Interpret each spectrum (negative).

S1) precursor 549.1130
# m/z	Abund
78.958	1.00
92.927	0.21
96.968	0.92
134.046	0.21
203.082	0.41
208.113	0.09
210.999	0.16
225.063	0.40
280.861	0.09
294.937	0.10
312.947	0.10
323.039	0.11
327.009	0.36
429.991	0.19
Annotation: Best ion formula, uncertain: C21H22N6O10P-.
Annotated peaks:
- m/z 78.958 O3P-
- m/z 96.968 H2O4P-
- m/z 203.082 C9H16O3P-
- m/z 210.999 C5H8O7P-
Candidates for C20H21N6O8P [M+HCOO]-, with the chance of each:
- Nc1ncnc2c1ncn2C1OC(COP(=O)(O)OC(=O)Cc2c[nH]c3ccccc23)C(O)C1O 0.14
- none of these 0.86

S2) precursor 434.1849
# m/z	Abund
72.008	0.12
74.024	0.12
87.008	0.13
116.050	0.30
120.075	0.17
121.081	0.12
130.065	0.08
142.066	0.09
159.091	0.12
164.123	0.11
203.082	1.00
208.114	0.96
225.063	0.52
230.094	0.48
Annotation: Fragments with one fitting formula: 159.091 C10H11N2-, 130.065 C9H8N-, 116.050 C8H6N-, 87.008 C3H3O3-, 74.024 C2H4NO2-, 72.008 C2H2NO2-. Formula: undetermined. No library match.

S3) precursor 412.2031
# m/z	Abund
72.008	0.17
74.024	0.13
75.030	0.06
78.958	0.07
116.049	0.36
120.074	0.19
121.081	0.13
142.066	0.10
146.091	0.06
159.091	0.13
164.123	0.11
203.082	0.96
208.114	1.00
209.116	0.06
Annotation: Fragments with one fitting formula: 142.066 C10H8N-, 116.049 C8H6N-, 74.024 C2H4NO2-, 72.008 C2H2NO2-. Formula: undetermined. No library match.

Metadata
Organism listed for the study: Rattus norvegicus
Mass spectrometer: Thermo Q Exactive HF-X Orbitrap
Preparation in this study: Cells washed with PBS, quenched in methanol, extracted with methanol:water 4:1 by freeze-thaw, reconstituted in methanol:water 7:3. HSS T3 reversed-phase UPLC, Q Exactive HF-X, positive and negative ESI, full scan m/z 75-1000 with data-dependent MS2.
This injection: method: negative ion mode, reversed phase HSS T3; chromatography: Reversed phase; ACQUITY UPLC HSS T3 (100 x 2.1mm,1.8um); material: Rat H9C2 cell line
Title: The metabolic effects of succinylation and desuccinylation of HADHB at lysine 292
